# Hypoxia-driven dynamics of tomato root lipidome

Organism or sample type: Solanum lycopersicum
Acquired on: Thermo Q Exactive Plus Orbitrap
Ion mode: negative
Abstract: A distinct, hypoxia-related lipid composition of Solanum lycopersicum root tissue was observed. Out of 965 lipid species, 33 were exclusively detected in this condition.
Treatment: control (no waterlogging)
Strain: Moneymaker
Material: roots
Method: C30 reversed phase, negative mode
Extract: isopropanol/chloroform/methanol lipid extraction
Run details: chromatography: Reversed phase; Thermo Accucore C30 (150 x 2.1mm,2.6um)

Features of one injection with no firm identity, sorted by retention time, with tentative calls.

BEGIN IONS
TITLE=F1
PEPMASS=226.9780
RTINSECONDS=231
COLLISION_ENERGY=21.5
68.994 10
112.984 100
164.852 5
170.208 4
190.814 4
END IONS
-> Likely inorganic or metal-containing ion. (p = 0.65)

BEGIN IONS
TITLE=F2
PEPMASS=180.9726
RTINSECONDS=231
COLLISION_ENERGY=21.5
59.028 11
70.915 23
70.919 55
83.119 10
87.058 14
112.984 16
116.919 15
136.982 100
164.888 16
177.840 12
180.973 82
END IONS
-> Likely inorganic or metal-containing ion. (p = 0.65)

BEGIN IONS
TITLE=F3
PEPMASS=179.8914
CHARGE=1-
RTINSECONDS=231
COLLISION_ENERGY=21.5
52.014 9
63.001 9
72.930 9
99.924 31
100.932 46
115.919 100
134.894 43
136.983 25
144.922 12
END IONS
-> Likely inorganic or metal-containing ion. (p = 0.80)

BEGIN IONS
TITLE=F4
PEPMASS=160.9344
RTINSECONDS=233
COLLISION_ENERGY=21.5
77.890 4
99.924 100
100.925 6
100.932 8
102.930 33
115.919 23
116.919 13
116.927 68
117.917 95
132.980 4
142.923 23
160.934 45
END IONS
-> Likely inorganic or metal-containing ion. (p = 0.80) The spectrum may be mixed.

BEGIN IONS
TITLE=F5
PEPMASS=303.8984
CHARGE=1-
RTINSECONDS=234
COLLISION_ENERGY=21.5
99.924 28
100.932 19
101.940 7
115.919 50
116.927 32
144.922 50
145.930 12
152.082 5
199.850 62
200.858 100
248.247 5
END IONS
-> Likely inorganic or metal-containing ion. (p = 0.80)

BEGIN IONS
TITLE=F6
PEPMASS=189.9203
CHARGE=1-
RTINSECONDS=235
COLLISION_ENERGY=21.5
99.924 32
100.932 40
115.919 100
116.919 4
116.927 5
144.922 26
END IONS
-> Likely inorganic or metal-containing ion. (p = 0.80)

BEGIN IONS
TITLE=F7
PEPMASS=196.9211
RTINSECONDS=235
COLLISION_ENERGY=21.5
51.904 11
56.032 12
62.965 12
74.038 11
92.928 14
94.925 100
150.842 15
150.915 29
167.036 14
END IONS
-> Likely inorganic or metal-containing ion. This scan alone may not settle the call. (p = 0.78)

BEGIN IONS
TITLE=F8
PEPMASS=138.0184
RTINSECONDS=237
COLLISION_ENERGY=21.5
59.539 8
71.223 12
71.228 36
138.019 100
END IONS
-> Likely inorganic or metal-containing ion. This scan alone may not settle the call. (p = 0.78)

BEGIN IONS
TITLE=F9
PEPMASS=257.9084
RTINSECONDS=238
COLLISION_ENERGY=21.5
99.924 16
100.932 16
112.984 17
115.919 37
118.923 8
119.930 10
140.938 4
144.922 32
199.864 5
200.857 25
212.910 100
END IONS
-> Likely inorganic or metal-containing ion. (p = 0.80)

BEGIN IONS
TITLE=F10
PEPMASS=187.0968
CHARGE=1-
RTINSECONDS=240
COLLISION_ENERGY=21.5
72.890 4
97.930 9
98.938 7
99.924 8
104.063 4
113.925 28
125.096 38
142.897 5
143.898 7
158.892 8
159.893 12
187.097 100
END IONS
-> Likely inorganic or metal-containing ion. This scan alone may not settle the call. (p = 0.78)

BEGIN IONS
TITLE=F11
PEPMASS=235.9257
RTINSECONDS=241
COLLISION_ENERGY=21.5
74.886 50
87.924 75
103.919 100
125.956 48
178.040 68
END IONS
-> Likely inorganic or metal-containing ion. (p = 0.65)

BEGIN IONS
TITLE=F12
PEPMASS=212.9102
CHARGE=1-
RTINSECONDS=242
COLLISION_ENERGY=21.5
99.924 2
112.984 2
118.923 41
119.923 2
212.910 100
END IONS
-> Likely inorganic or metal-containing ion. (p = 0.80)

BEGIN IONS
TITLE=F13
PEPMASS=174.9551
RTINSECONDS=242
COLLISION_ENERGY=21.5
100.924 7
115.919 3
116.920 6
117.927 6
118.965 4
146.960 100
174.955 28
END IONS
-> Likely inorganic or metal-containing ion. (p = 0.80)

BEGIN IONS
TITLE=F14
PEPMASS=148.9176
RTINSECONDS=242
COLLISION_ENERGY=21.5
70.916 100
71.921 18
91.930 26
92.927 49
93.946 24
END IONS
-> Likely inorganic or metal-containing ion. (p = 0.65)

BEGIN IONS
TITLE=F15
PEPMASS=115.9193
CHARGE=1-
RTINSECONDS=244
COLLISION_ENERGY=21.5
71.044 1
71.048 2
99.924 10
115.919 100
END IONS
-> Likely inorganic or metal-containing ion. This scan alone may not settle the call. (p = 0.78)
